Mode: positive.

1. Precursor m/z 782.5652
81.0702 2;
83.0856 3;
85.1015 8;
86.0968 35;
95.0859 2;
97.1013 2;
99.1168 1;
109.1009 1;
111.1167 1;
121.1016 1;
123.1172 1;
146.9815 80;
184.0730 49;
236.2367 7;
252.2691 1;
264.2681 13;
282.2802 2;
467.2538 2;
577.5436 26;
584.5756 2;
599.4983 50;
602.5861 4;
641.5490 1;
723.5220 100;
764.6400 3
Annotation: Tentative composition C42H82NNaO8P+. The spectrum may be mixed. Observed at 12.0 min. Collision energy 25.
Assigned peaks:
- m/z 264.2681 C18H34N+
- m/z 236.2367 C16H30N+
- m/z 146.9815 C2H5NaO4P+
- m/z 86.0968 C5H12N+
- m/z 85.1015 C6H13+

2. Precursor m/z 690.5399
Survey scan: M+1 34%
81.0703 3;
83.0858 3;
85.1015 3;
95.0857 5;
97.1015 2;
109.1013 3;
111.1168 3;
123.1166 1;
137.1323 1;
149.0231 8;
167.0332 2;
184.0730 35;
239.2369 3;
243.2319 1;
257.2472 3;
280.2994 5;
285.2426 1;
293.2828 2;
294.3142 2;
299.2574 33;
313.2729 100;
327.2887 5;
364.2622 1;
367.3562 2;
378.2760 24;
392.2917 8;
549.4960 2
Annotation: Ion formula C38H77NO7P+; adduct and structure open. Observed at 12.0 min. Collision energy 25.

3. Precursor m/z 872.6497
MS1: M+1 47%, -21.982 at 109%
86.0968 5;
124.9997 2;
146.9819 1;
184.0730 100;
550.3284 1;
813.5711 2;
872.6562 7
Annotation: Tentative composition C50H92NNaO7P+. Another ion of the same compound would help confirm this. Observed at 12.0 min. Collision energy 25.
Assigned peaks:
- m/z 872.6562 C50H92NNaO7P+ precursor
- m/z 86.0968 C5H12N+

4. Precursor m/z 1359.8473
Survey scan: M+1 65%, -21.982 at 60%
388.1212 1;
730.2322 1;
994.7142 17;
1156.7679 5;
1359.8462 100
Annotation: C68H124N2NaO23+; most likely C68H124N2O23 as [M+Na]+. No structure assigned. Observed at 12.0 min. Collision energy 25.
Assigned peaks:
- m/z 1359.8462 C68H124N2NaO23+ precursor
- m/z 388.1212 C14H23NNaO10+

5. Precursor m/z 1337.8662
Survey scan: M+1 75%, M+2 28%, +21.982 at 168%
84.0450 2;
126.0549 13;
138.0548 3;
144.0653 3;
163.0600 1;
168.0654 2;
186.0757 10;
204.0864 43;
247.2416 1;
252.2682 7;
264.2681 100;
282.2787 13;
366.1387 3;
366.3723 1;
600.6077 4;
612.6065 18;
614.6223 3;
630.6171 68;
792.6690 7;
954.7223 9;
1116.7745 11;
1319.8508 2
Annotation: C68H125N2O23+; most likely C68H124N2O23 as [M+H]+. No structure assigned. Likely class: Sphingolipids. Observed at 12.0 min. Collision energy 25.
Possible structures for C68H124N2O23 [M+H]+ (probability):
- Gb4Cer d18:1/24:1, CCCCCCCCC=CCCCCCCCCCCCCCC(=O)NC(COC1OC(CO)C(OC2OC(CO)C(OC3OC(CO)C(O)C(OC4OC(CO)C(O)C(O)C4NC(C)=O)C3O)C(O)C2O)C(O)C1O)C(O)C=CCCCCCCCCCCCCC 0.08
- CCCCCCCCC=CCCCCCCCCCCCCCC(=O)NC(COC1OC(CO)C(OC2OC(COC3OC(CO)C(O)C(O)C3NC(C)=O)C(O)C(OC3OC(CO)C(O)C(O)C3O)C2O)C(O)C1O)C(O)C=CCCCCCCCCCCCCC 0.03
- iGb4Cer d18:1/24:1, CCCCCCCCC=CCCCCCCCCCCCCCC(=O)NC(COC1OC(CO)C(OC2OC(CO)C(O)C(OC3OC(CO)C(O)C(OC4OC(CO)C(O)C(O)C4NC(C)=O)C3O)C2O)C(O)C1O)C(O)C=CCCCCCCCCCCCCC 0.03
- CCCCCCCCC=CCCCCCCCCCCCCCC(=O)NC(COC1OC(CO)C(OC2OC(CO)C(OC3OC(CO)C(O)C(O)C3NC(C)=O)C(OC3OC(CO)C(O)C(O)C3O)C2O)C(O)C1O)C(O)C=CCCCCCCCCCCCCC 0.03
- other 0.83
Assigned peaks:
- m/z 282.2787 C18H36NO+
- m/z 264.2681 C18H34N+
- m/z 252.2682 C17H34N+
- m/z 204.0864 C8H14NO5+
- m/z 186.0757 C8H12NO4+
- m/z 126.0549 C6H8NO2+

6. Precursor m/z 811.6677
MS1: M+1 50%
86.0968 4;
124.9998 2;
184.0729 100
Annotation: Likely the lipid SM 42:3;O2 (C47H91N2O6P, [M+H]+). Observed at 12.0 min. Collision energy 25.
Assigned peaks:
- m/z 184.0729 C5H15NO4P+

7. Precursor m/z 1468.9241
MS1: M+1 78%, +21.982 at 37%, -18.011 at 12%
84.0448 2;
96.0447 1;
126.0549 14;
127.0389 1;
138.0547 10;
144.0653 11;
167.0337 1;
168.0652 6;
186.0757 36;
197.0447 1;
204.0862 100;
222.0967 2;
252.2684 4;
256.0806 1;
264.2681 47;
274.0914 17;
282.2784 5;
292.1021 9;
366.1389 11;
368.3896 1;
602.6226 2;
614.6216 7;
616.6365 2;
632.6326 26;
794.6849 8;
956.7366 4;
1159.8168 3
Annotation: [M+H]+ of C73H133N3O26; a weak lead is GM2 d18:1/24:0, CCCCCCCCCCCCCC=CC(O)C(COC1OC(CO)C(OC2OC(CO)C(OC3OC(CO)C(O)C(O)C3NC(C)=O)C(OC3(C(=O)O)CC(O)C(NC(C)=O)C(C(O)C(O)CO)O3)C2O)C(O)C1O)NC(=O)CCCCCCCCCCCCCCCCCCCCCCC or something close to it. Observed at 12.0 min. Collision energy 25.
Possible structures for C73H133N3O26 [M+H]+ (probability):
- GM2 d18:1/24:0, CCCCCCCCCCCCCC=CC(O)C(COC1OC(CO)C(OC2OC(CO)C(OC3OC(CO)C(O)C(O)C3NC(C)=O)C(OC3(C(=O)O)CC(O)C(NC(C)=O)C(C(O)C(O)CO)O3)C2O)C(O)C1O)NC(=O)CCCCCCCCCCCCCCCCCCCCCCC 0.37
- other 0.63
Assigned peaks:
- m/z 366.1389 C14H24NO10+
- m/z 292.1021 C11H18NO8+
- m/z 274.0914 C11H16NO7+
- m/z 264.2681 C18H34N+
- m/z 204.0862 C8H14NO5+
- m/z 186.0757 C8H12NO4+
- m/z 168.0652 C8H10NO3+
- m/z 144.0653 C6H10NO3+
- m/z 138.0547 C7H8NO2+
- m/z 126.0549 C6H8NO2+

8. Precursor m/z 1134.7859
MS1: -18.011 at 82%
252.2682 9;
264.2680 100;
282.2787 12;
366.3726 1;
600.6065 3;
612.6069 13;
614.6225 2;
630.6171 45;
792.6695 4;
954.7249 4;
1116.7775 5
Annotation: C60H112NO18+; most likely C60H111NO18 as [M+H]+. No structure assigned. Likely class: Sphingolipids. Observed at 12.0 min. Collision energy 25.
Possible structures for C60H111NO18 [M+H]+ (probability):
- CCCCCCCCC=CCCCCCCCCCCCCCC(=O)NC(COC1OC(CO)C(OC2OC(CO)C(OC3OC(CO)C(O)C(O)C3O)C(O)C2O)C(O)C1O)C(O)C=CCCCCCCCCCCCCC 0.30
- iGb3Cer d18:1/24:1, CCCCCCCCC=CCCCCCCCCCCCCCC(=O)NC(COC1OC(CO)C(OC2OC(CO)C(O)C(OC3OC(CO)C(O)C(O)C3O)C2O)C(O)C1O)C(O)C=CCCCCCCCCCCCCC 0.12
- other 0.58
Assigned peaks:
- m/z 1116.7775 C60H110NO17+
- m/z 954.7249 C54H100NO12+
- m/z 630.6171 C42H80NO2+
- m/z 282.2787 C18H36NO+
- m/z 264.2680 C18H34N+
- m/z 252.2682 C17H34N+

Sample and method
Sample origin: Homo sapiens
Acquired on: ABI Sciex 6600 TripleTOF
Material: Cultured cells
Genotype: wild type
Strain: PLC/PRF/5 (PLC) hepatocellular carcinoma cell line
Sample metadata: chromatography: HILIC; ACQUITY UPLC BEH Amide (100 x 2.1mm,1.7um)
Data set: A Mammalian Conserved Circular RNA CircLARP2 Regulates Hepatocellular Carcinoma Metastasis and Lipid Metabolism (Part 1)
